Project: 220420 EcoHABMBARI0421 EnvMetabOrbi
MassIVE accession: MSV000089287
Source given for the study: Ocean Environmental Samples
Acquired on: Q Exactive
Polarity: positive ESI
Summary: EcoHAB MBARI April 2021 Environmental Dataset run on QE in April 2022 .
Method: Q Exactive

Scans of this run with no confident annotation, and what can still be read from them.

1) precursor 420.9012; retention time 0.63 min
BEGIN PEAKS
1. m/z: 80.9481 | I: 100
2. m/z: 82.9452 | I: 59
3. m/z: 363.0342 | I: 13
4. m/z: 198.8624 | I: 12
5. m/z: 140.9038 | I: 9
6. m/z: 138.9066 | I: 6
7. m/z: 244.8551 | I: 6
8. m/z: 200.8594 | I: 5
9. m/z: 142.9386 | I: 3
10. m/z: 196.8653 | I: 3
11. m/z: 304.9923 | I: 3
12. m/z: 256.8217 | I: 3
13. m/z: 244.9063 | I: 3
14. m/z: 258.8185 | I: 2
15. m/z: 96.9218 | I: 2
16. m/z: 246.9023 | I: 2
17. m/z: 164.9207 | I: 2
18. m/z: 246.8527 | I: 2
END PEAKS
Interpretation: Reads as inorganic or metal-containing ion.

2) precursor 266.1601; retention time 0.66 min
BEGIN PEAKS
1. m/z: 266.1608 | I: 100 C11H24NO6+ precursor
2. m/z: 103.0391 | I: 18 C4H7O3+
3. m/z: 248.1300 | I: 4
4. m/z: 101.0599 | I: 4 C5H9O2+
5. m/z: 175.0606 | I: 3
6. m/z: 248.0902 | I: 3
7. m/z: 104.1071 | I: 3
8. m/z: 147.0654 | I: 3 C6H11O4+
9. m/z: 206.1165 | I: 2
10. m/z: 75.0444 | I: 2 C3H7O2+
11. m/z: 220.1329 | I: 2
12. m/z: 248.1659 | I: 1
13. m/z: 86.0967 | I: 1
14. m/z: 164.1437 | I: 1
15. m/z: 194.1179 | I: 1 C11H16NO2+ loss of H8O4
16. m/z: 249.1231 | I: 1
17. m/z: 220.0983 | I: 1
18. m/z: 204.1020 | I: 1
19. m/z: 222.1848 | I: 1
20. m/z: 202.0861 | I: 1
21. m/z: 180.1014 | I: 1 C10H14NO2+ loss of CH10O4
22. m/z: 234.1147 | I: 1
23. m/z: 192.1021 | I: 1
24. m/z: 202.1232 | I: 1
25. m/z: 176.1066 | I: 1 C11H14NO+ loss of H10O5
26. m/z: 84.0810 | I: 1
27. m/z: 222.1125 | I: 1
28. m/z: 178.0858 | I: 1 C10H12NO2+ loss of CH12O4
29. m/z: 204.1390 | I: 1
30. m/z: 206.1545 | I: 1
31. m/z: 131.0341 | I: 1
32. m/z: 208.1341 | I: 1
33. m/z: 162.0916 | I: 1
34. m/z: 134.0966 | I: 1
35. m/z: 150.0915 | I: 1
36. m/z: 111.0444 | I: 1
END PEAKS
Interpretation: Best ion formula, uncertain: C11H24NO6+. The call may need more than this one scan.

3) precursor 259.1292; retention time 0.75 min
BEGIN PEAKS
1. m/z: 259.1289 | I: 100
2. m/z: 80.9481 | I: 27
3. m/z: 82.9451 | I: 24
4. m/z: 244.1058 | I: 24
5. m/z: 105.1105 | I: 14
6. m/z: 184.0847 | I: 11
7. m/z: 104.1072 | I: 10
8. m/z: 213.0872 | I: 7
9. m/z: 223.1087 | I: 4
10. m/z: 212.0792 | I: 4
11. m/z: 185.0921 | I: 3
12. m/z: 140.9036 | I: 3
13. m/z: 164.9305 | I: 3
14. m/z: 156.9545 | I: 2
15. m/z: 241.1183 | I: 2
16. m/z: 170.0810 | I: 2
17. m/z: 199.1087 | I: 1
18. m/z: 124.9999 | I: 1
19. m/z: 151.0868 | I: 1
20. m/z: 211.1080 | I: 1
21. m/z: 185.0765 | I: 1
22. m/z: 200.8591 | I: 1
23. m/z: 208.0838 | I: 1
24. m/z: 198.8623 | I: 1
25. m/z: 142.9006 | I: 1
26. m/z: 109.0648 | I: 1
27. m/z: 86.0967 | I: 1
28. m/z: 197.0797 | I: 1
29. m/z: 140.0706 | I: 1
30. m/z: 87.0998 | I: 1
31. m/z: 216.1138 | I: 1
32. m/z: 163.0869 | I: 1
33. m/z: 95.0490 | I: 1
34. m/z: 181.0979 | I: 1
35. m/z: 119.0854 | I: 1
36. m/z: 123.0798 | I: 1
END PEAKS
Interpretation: Likely formula C11H18N2O5 ([M+H]+, ion C11H19N2O5+).
